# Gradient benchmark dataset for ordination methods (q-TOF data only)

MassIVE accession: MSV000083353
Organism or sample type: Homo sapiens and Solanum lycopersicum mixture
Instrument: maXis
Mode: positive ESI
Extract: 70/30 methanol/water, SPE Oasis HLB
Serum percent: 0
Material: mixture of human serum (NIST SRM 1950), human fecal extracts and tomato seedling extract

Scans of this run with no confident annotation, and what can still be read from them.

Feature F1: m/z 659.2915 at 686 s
147.1174[4][C11H15+]  191.0239[4]  223.0954[4]  335.2607[8][C24H33N+•]  339.2897[6]
340.3012[5]  345.2074[6]  349.1635[6]  521.4179[4]  659.2854[100][C37H40N4NaO6+ precursor]
ID: Ion formula probably C37H40N4NaO6+. This scan alone may not settle the call.
Ranked candidates for C37H40N4O6 [M+Na]+: 0.10 C=CC1=C(C)C2=CC3=NC(=C(CC(=O)OC)C4=NC(=CC5=NC(=CC1=N2)C(C)=C5CC)C(C)=C4C(=O)OC)C(CCC(=O)OC)C3C; 0.10 C=Cc1c2[nH]c(c1C)C=C1NC(=C3c4[nH]c(c(C)c4C(=O)C3C(=O)OC)C=c3[nH]c(c(C=O)c3CC)=C2)C(CCC(=O)OCC)C1C; 0.80 not listed

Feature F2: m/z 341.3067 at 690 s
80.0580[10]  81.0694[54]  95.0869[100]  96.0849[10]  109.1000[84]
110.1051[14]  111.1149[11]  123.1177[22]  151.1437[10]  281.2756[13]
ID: The ion is C21H41O3+. This scan alone may not settle the call.

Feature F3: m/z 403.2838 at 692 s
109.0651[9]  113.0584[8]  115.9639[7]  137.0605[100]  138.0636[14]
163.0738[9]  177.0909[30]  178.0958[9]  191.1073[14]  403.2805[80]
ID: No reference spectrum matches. Formula: undetermined. By mass alone: 137.0605 C8H9O2+, 109.0651 C7H9O+.

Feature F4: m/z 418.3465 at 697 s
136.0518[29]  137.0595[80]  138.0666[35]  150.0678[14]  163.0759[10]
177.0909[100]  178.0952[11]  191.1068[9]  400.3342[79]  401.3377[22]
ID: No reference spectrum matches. Tentative formulas, best first: C25H44N3O2+ (85% of fragment height). If right, neutral C25H43N3O2, [M+H]+. Under C25H44N3O2+: fragments: 400.3342 C25H42N3O+, 191.1068 C12H15O2+, 177.0909 C11H13O2+, 163.0759 C10H11O2+, 138.0666 C6H8N3O+, 137.0595 C8H9O2+. Mass differences fit H2O to 400.3342.

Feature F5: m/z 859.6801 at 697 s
440.3263[58]  441.3335[100][C27H46NaO3+]  442.3376[24]  598.4260[4]  857.6601[22]
ID: Ion formula probably C54H92NaO6+. Class: Steroids and steroid derivatives.

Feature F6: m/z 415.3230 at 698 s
121.1012[26][C9H13+]  137.0592[57][C8H9O2+]  147.1170[29][C11H15+]  157.1006[25][C12H13+]  159.1160[31][C12H15+]
177.0914[72][C11H13O2+]  253.1954[100][C19H25+]  271.2048[74][C19H27O+]  400.3353[35]  413.3164[42]
ID: [M+H]+ of C27H42O3; probably diosgenin, CC1CCC2(OC1)OC1CC3C4CC=C5CC(O)CCC5(C)C4CCC3(C)C1C2C or a near isomer. Class: Prenol lipids.
Ranked candidates for C27H42O3 [M+H]+: 0.24 diosgenin, CC1CCC2(OC1)OC1CC3C4CC=C5CC(O)CCC5(C)C4CCC3(C)C1C2C; 0.15 Pseudodiosgenin, CC1=C(CCC(C)CO)OC2CC3C4CC=C5CC(O)CCC5(C)C4CCC3(C)C12; 0.08 CC1CCC2(OC1)OC1CC3C4CC(O)C5CC=CCC5(C)C4CCC3(C)C1C2C; 0.05 CC1CCC2(OC1)OC1CC3C4CC=C5CC(O)CCC5(C)C4CCC3C1(C)C2C; 0.48 not listed

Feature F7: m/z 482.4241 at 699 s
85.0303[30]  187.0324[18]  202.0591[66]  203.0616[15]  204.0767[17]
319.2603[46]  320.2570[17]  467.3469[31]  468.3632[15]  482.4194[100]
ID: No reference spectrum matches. Formula: undetermined.

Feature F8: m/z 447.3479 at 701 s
150.0666[6]  151.0755[100][C9H11O2+]  152.0798[11]  165.0920[22][C10H13O2+]  177.0897[9]
191.1077[31][C12H15O2+]  203.1056[5][C13H15O2+]  205.1239[12]  400.3304[4]  428.3272[5]
ID: Tentatively 13'-Carboxy-gamma-tocopherol, Cc1c(O)cc2c(c1C)OC(C)(CCCC(C)CCCC(C)CCCC(C)C(=O)O)CC2 or a related isomer (C28H46O4, [M+H]+). Class: Prenol lipids.
Ranked candidates for C28H46O4 [M+H]+: 0.51 13'-Carboxy-gamma-tocopherol, Cc1c(O)cc2c(c1C)OC(C)(CCCC(C)CCCC(C)CCCC(C)C(=O)O)CC2; 0.11 CC1=C(C)C(=O)C(CCC(C)CCCC(C)CCCC(C)CCCC(C)C(=O)O)=CC1=O; 0.03 COc1cc(C)c2c(c1)CCC(C)(CCCC(C)CCCC(C)CCCC(C)C(=O)O)O2; 0.35 not listed

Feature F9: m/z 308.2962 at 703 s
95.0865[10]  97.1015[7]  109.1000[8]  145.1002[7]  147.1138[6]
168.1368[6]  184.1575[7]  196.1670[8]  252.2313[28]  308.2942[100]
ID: Ion formula probably C20H38NO+.

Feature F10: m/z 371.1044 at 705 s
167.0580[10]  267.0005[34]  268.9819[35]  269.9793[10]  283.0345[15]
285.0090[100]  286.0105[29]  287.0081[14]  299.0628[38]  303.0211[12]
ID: Likely siloxane background ion.

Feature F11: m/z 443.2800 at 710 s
95.0495[11][C6H7O+]  135.0804[11][C9H11O+]  137.0936[10][C7H14NaO+]  152.0353[11]  164.0696[9]
165.0913[100][C10H13O2+]  262.1040[8]  353.2333[9][C20H33O5+ (C5H7Na lost)]  383.2553[12][C23H36NaO3+ (C2H4O2 lost)]  443.2765[44][C25H40NaO5+ precursor]
ID: Ion formula probably C25H40NaO5+. This scan alone may not settle the call.

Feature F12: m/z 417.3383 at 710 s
137.0596[78][C8H9O2+]  147.1172[22][C11H15+]  161.1328[36][C12H17+]  163.0770[17]  177.0928[54]
191.1083[26]  255.2110[100][C19H27+]  256.2146[26]  273.2202[67][C19H29O+]  274.2269[21]
ID: Tentatively Tigogenin, CC1CCC2(OC1)OC1CC3C4CCC5CC(O)CCC5(C)C4CCC3(C)C1C2C or a related isomer (C27H44O3, [M+H]+). Class: Prenol lipids. This scan alone may not settle the call.
Ranked candidates for C27H44O3 [M+H]+: 0.34 Tigogenin, CC1CCC2(OC1)OC1CC3C4CCC5CC(O)CCC5(C)C4CCC3(C)C1C2C; 0.16 CC1CCC2(OC1)OC1CC3C4CCC5CCC(O)CC5(C)C4CCC3(C)C1C2C; 0.09 CC1=C(CCC(C)CO)OC2CC3C4CCC5CC(O)CCC5(C)C4CCC3(C)C12; 0.07 CC1CCC2(OC1)OC1CC3C4CCC5CCCCC5(C)C4CC(O)C3(C)C1C2C; 0.05 CC1COC2(CC3C(CC4C5CCC6CC(O)CCC6(C)C5CCC34C)O2)C(C)C1; 0.29 not listed

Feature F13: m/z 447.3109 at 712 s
120.0905[4]  149.0966[77][C10H13O+]  150.0988[7]  165.0873[19]  189.1294[8]
191.1056[5]  205.1157[5]  206.1252[5]  387.2914[14][C25H39O3+ (H5NaO2 lost)]  447.3092[100][C25H44NaO5+ precursor]
ID: Ion formula probably C25H44NaO5+.

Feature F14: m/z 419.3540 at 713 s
136.0512[9]  137.0596[100][C8H9O2+]  138.0649[17]  149.0961[4][C10H13O+]  163.0761[18][C10H11O2+]
177.0910[93][C11H13O2+]  178.0939[12]  191.1067[32][C12H15O2+]  192.1127[4]  400.3312[5]
ID: Tentatively Cc1cc(O)cc2c1OC(C)(CCCC(C)CCCC(C)CCCC(C)CO)CC2 or a related isomer (C27H46O3, [M+H]+). Class: Prenol lipids.
Ranked candidates for C27H46O3 [M+H]+: 0.49 Cc1cc(O)cc2c1OC(C)(CCCC(C)CCCC(C)CCCC(C)CO)CC2; 0.51 not listed

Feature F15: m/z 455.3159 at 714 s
165.0949[4]  173.0209[100][C8H6NaO3+]  174.0246[7]  202.0543[5]  228.0658[8]
230.0803[4]  436.2823[9]  455.3133[20][C27H44NaO4+ precursor]
ID: Ion formula probably C27H44NaO4+.

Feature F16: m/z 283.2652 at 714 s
93.0713[71]  95.0853[51][C7H11+]  97.0646[40][C6H9O+]  97.1009[36][C7H13+]  107.0857[100][C8H11+]
109.1014[47][C8H13+]  121.1013[60][C9H13+]  125.0968[31][C8H13O+]  135.1171[57][C10H15+]  149.1333[38][C11H17+]
ID: Likely formula C18H34O2 ([M+H]+, ion C18H35O2+). Class: Fatty Acyls.

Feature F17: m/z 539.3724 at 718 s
119.0867[9]  142.0237[7]  256.2700[10]  311.2910[8]  395.2581[100][C24H36NaO3+]
396.2625[19]  399.1751[8]  536.2731[21]  537.2754[10]  539.3749[38][C32H52NaO5+ precursor]
ID: Likely formula C32H52O5 ([M+Na]+, ion C32H52NaO5+). This scan alone may not settle the call.
Ranked candidates for C32H52O5 [M+Na]+: 0.11 CCCCCCCC(=O)OC1CCC2(C)C(CCC3C2CC(=O)C2(C)C(C(C)CCC(=O)O)CCC32)C1 (in silico); 0.89 not listed

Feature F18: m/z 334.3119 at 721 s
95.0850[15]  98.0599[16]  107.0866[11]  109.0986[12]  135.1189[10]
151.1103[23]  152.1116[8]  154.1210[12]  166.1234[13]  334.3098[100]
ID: Ion formula probably C22H40NO+.

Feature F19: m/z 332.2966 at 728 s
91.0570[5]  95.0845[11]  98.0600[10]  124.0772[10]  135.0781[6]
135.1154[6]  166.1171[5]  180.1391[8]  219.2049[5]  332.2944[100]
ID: Ion formula probably C22H38NO+.

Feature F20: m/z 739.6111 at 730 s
121.1032[4]  203.0204[4]  306.2726[19]  337.2765[4]  339.1812[5]
357.2787[4]  381.2965[100][C21H42NaO4+]  382.3027[30]
ID: Ion formula probably C42H84NaO8+.

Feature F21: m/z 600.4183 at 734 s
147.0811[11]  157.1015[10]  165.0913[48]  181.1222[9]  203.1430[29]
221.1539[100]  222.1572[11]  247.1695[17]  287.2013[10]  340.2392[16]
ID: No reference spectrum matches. Formula: undetermined. By mass alone: 157.1015 C12H13+.

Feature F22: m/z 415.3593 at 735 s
123.0803[6][C8H11O+]  151.0755[100][C9H11O2+]  152.0784[10]  161.1334[24][C12H17+]  173.1325[4][C13H17+]
177.0909[9][C11H13O2+]  191.1069[34][C12H15O2+]  205.1219[10][C13H17O2+]  255.2115[17][C19H27+]  273.2216[19][C19H29O+]
ID: Ion formula probably C28H47O2+. Class: Prenol lipids.
Ranked candidates for C28H46O2 [M+H]+: 0.24 CC(C)=CCCC(C)CCCC(C)CCCC1(C)CCc2cc(O)c(C)c(C)c2O1; 0.13 CC(C)=CCCC(C)CCCC(C)CCCC1(C)CCc2c(C)c(O)cc(C)c2O1; 0.63 not listed

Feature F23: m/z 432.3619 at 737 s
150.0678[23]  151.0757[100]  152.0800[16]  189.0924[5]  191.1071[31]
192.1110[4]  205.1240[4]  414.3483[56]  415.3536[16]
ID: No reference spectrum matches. Tentative formulas, best first: C26H46N3O2+ (78% of fragment height). If right, neutral C26H45N3O2, [M+H]+. Under C26H46N3O2+: fragments: 414.3483 C26H44N3O+, 191.1071 C12H15O2+, 151.0757 C9H11O2+. Mass differences fit H2O to 414.3483.

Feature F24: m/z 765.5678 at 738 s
309.2571[17][C23H33+]  337.2527[17][C24H33O+]  339.2677[6][C24H35O+]  355.2631[67][C24H35O2+]  356.2670[20]
357.2780[100][C24H37O2+]  358.2812[21]  373.2735[15][C24H37O3+]  729.5454[16][C48H73O5+ (2 H2O lost)]  730.5439[9]
ID: Ion formula probably C48H77O7+.
Ranked candidates for C48H76O7 [M+H]+: 0.15 CC(CCC(=O)OC1CCC2(C)C(CCC3C2CC(O)C2(C)C(C(C)CCC(=O)O)CCC32)C1)C1CCC2C3CCC4CC(O)CCC4(C)C3CC(=O)C12C; 0.85 not listed

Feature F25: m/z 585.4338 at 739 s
109.1014[100][C8H13+]  119.0858[39][C9H11+]  145.1005[50][C11H13+]  157.1029[27]  171.1146[33]
185.1321[29][C14H17+]  197.1332[43][C15H17+]  209.1339[33][C16H17+]  221.1544[41][C14H21O2+]  558.0148[30]
ID: Likely formula C40H56O3 ([M+H]+, ion C40H57O3+). Class: Prenol lipids.
Ranked candidates for C40H56O3 [M+H]+: 0.24 Antheraxanthin, CC(C=CC=C(C)C=CC1=C(C)CC(O)CC1(C)C)=CC=CC=C(C)C=CC=C(C)C=CC12OC1(C)CC(O)CC2(C)C; 0.21 capsanthin, CC(C=CC=C(C)C=CC(=O)C1(C)CC(O)CC1(C)C)=CC=CC=C(C)C=CC=C(C)C=CC1=C(C)CC(O)CC1(C)C; 0.04 CC(=O)CCCC(C)(C)C(=O)C=CC(C)=CC=CC(C)=CC=CC=C(C)C=CC=C(C)C=CC12OC1(C)CCCC2(C)C; 0.51 not listed

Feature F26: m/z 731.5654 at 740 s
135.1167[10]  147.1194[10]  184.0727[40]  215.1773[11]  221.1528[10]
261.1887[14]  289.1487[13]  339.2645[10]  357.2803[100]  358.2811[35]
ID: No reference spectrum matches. Formula: undetermined. By mass alone: 135.1167 C10H15+.

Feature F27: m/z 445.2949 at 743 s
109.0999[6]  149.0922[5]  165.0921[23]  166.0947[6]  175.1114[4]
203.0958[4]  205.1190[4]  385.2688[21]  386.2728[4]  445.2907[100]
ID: Ion formula probably C25H42NaO5+. This scan alone may not settle the call.

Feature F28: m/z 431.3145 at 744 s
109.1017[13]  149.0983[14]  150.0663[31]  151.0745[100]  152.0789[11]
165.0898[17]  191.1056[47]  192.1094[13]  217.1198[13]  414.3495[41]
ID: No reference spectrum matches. Formula: undetermined. By mass alone: 109.1017 C8H13+.

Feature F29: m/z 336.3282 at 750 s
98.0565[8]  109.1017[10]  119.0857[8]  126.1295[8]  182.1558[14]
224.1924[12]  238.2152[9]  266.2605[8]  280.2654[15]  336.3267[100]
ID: Tentatively the lipid FA 18:2 amide of isobutylamine (C22H41NO, [M+H]+).

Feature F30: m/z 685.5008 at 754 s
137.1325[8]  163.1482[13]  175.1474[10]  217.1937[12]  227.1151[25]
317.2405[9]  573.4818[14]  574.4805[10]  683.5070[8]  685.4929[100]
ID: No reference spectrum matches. Formula: undetermined. By mass alone: 163.1482 C12H19+, 137.1325 C10H17+.

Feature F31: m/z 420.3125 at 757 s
108.0446[22][C6H6NO+]  110.0598[11][C6H8NO+]  136.0390[100][C7H6NO2+]  137.0433[5]  154.0515[10]
376.3183[6]  402.3005[14][C25H40NO3+ (H2O lost)]  420.3091[40][C25H42NO4+ precursor]
ID: [M+H]+ of C25H41NO4; probably 2-hydroxy-5-(octadecanoylamino)benzoic acid, CCCCCCCCCCCCCCCCCC(=O)Nc1ccc(O)c(C(=O)O)c1 or a near isomer. Class: Benzene and substituted derivatives.
Ranked candidates for C25H41NO4 [M+H]+: 0.74 2-hydroxy-5-(octadecanoylamino)benzoic acid, CCCCCCCCCCCCCCCCCC(=O)Nc1ccc(O)c(C(=O)O)c1; 0.26 not listed

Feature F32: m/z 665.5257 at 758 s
280.2611[7]  305.1759[4][C18H25O4+]  312.2904[15][C19H38NO2+]  334.1445[4]  439.2043[5]
507.4955[5]  524.4391[10]  524.5061[100][C33H66NO3+]  525.5061[38]  622.0371[13]
ID: Tentatively the lipid PE-Cer 33:0;O3 (C35H73N2O7P, [M+H]+).

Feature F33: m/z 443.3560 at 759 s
109.1031[10]  147.1176[8][C11H15+]  149.0971[13][C10H13O+]  164.0832[10][C10H12O2+•]  165.0905[100][C10H13O2+]
203.1031[9]  205.1248[9]  231.1391[10][C15H19O2+]  426.3542[12]  441.3475[9]
ID: Ion formula probably C29H47O3+. Class: Prenol lipids.

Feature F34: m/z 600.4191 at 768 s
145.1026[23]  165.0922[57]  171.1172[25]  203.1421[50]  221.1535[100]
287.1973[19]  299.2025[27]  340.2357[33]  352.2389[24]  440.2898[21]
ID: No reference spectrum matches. Formula: undetermined. By mass alone: 171.1172 C13H15+.
